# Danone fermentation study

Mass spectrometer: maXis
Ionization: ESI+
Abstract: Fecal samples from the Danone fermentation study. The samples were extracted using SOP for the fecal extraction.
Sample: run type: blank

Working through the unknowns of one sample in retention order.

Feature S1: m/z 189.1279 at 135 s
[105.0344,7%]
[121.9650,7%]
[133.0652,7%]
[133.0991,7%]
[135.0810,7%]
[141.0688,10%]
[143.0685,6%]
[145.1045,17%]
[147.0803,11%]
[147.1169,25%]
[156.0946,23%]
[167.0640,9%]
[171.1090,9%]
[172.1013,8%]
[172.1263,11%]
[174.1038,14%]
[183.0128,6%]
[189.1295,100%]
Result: Losses from the precursor: NH3 to 172.1013, C2H2O to 147.1169, C3H6 to 147.0803, C4H8 to 133.0652. By mass alone: 147.1169 C11H15+, 135.0810 C9H11O+.

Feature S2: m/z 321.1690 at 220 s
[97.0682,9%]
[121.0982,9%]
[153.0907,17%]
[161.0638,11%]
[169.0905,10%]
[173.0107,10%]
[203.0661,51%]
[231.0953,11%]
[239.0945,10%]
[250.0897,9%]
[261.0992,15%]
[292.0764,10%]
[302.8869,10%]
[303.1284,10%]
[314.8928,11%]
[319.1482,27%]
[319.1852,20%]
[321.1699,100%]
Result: Unknown.

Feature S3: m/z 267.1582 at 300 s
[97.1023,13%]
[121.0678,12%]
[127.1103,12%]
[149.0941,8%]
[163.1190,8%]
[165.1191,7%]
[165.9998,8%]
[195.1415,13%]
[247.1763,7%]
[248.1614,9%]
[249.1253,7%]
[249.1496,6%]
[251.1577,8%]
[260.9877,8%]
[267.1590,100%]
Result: Best ion formula, uncertain: C15H23O4+. This spectrum alone may not be enough to confirm it.

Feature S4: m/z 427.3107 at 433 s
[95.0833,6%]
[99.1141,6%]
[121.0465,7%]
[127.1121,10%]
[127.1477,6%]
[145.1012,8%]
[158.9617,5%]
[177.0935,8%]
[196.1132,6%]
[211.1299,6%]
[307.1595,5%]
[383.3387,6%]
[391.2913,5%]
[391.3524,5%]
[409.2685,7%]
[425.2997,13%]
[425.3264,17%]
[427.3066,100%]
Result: By mass alone: 145.1012 C11H13+, 127.1477 C9H19+, 127.1121 C8H15O+.

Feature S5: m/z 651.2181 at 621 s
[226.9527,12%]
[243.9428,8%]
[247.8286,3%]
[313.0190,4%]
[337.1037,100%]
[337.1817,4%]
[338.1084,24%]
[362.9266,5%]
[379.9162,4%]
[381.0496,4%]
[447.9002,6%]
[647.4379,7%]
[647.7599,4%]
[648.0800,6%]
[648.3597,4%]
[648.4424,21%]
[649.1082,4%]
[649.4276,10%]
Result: Best ion formula, uncertain: C36H36NaO10+. (p = 0.57).
Peaks: 337.1037: C18H18NaO5+; 313.0190: C12H9O10+

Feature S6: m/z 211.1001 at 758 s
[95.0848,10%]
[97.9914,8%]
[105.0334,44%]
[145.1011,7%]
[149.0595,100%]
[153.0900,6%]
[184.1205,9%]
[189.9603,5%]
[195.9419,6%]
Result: By mass alone: 145.1011 C11H13+, 95.0848 C7H11+.

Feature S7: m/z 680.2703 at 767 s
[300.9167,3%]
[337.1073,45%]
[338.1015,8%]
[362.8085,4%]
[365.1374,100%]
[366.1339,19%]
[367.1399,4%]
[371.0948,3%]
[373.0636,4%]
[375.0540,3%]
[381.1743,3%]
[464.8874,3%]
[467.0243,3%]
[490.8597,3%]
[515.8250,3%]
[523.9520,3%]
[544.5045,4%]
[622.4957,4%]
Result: Ranked ion formulas (unconfirmed): C36H42NO12+, score 0.39.
